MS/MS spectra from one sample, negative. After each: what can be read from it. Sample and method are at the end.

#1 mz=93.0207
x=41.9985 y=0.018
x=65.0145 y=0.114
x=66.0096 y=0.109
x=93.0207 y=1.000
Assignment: Ion C3HN4-, likely [M-H]- of C3H2N4; structure open. RT 9.7 min. CE 30.

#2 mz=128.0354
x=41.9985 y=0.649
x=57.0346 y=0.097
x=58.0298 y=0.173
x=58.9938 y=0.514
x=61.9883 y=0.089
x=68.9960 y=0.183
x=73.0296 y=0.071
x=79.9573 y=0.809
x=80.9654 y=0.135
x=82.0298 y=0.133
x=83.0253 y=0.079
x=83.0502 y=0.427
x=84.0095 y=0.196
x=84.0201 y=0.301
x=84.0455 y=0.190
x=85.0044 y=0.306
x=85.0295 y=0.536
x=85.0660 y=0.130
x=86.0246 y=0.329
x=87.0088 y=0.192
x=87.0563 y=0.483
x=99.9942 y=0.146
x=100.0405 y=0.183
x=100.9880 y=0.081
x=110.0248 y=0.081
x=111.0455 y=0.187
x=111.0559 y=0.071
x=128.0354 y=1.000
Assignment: The ion is C5H6NO3-. The spectrum may be mixed. RT 9.7 min. CE 30.

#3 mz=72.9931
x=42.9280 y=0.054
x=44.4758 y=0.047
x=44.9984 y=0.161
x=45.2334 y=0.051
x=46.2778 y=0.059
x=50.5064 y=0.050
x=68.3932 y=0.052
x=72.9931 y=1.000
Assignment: The ion is C2HO3-. RT 9.7 min. CE 30.

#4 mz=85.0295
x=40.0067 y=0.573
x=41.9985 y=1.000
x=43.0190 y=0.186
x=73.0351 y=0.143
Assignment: Best ion formula, uncertain: C4H5O2-. Some main peaks are unassigned, so the spectrum may be mixed. RT 9.7 min. CE 30.

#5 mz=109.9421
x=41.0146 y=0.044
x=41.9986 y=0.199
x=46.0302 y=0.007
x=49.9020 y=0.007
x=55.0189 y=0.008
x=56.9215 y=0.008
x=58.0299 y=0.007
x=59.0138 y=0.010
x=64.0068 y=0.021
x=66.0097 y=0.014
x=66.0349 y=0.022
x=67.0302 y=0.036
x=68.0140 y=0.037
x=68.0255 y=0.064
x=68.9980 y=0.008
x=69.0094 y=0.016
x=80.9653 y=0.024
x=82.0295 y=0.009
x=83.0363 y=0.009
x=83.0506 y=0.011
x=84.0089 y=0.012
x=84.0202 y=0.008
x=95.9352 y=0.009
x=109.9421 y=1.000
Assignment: Unknown. RT 9.7 min. CE 30.

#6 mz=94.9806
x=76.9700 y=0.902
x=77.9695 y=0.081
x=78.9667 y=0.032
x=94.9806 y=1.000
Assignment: Likely inorganic or metal-containing ion. Estimated probability 0.80. RT 9.8 min. CE 30.

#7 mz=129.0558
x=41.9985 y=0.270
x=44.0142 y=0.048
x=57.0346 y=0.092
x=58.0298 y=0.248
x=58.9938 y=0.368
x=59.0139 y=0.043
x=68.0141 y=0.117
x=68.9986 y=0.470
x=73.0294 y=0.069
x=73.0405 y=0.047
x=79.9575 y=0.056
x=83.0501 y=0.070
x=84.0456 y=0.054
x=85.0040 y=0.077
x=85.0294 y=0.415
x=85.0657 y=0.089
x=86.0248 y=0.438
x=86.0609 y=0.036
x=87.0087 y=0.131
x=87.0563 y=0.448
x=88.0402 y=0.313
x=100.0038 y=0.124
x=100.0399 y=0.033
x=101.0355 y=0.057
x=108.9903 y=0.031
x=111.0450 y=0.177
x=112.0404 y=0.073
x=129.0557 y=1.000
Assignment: The ion is C6H9O3-. RT 9.8 min. CE 30.

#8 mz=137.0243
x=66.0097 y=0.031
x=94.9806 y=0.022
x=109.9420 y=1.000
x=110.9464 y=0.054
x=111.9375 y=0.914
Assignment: The ion is C7H5O3-. Some main peaks are unassigned, so the spectrum may be mixed. The spectrum may be mixed. RT 9.8 min. CE 30.

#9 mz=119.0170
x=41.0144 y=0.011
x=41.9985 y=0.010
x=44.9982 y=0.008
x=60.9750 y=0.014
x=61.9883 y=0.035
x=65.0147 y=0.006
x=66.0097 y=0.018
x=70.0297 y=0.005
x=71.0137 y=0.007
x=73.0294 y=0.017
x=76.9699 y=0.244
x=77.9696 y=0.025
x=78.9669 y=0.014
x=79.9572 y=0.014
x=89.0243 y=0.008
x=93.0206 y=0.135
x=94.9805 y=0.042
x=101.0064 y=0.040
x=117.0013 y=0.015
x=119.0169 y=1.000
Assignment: Precursor loses H2O to 101.0064, C3H6 to 76.9699. Small ions: 73.0294 C3H5O2-. RT 9.9 min. CE 30.

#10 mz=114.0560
x=40.0192 y=0.046 "C2H2N-"
x=41.0032 y=0.146 "C2HO-"
x=41.9985 y=0.320 "CNO-"
x=43.0190 y=0.035
x=44.0142 y=0.028
x=44.9981 y=0.035
x=58.0298 y=0.043 "C2H4NO-"
x=59.0138 y=0.023
x=68.0141 y=0.029
x=68.9956 y=1.000
x=69.0346 y=0.042 "C4H5O-"
x=69.9989 y=0.057
x=70.0298 y=0.244 "C3H4NO-"
x=71.0138 y=0.763 "C3H3O2-"
x=71.0501 y=0.171 "C4H7O-"
x=72.0091 y=0.043 "C2H2NO2-"
x=84.9930 y=0.125
x=85.0295 y=0.186 "C4H5O2-"
x=85.0662 y=0.021
x=86.0246 y=0.050 "C3H4NO2-"
x=87.0561 y=0.022
x=96.0089 y=0.063
x=96.0452 y=0.024
x=96.9759 y=0.073
x=97.0293 y=0.195 "C5H5O2-"
x=97.0408 y=0.037
x=97.9315 y=0.073
x=114.0560 y=0.209 "C5H8NO2- precursor"
Assignment: The ion is C5H8NO2-. Estimated probability 1.00. The spectrum may be mixed. RT 9.9 min. CE 30.

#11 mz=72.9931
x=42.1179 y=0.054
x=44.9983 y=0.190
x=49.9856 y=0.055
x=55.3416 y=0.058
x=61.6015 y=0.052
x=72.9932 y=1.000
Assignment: Ion C2HO3-, likely [M-H]- of C2H2O3; structure open. RT 9.9 min. CE 30.

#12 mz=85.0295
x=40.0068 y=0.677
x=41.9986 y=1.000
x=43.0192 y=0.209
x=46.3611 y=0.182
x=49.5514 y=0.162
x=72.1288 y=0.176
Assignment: Best ion formula, uncertain: C4H5O2-. Some main peaks are unassigned, so the spectrum may be mixed. RT 9.9 min. CE 30.

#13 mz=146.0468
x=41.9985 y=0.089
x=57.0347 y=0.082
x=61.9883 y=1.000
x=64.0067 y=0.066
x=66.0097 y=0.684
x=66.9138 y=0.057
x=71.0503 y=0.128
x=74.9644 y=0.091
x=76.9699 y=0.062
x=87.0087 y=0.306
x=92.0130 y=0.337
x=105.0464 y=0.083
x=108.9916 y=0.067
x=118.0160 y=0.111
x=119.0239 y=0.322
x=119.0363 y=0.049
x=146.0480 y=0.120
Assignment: Small ions: 87.0087 C3H3O3-, 71.0503 C4H7O-, 57.0347 C3H5O-. The spectrum may be mixed. RT 10.0 min. CE 30.

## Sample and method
MS platform: Thermo Orbitrap Exploris 120
Sample metadata: run type: pooled QC; chromatography: HILIC; ACQUITY UPLC BEH Amide (150 x 2.1 mm, 1.7 μm); material: Tumor cells
Project: Comparative Untargeted Metabolomics of TIGAR-Knockout and Control HT29 CL.16E Cells
Accession: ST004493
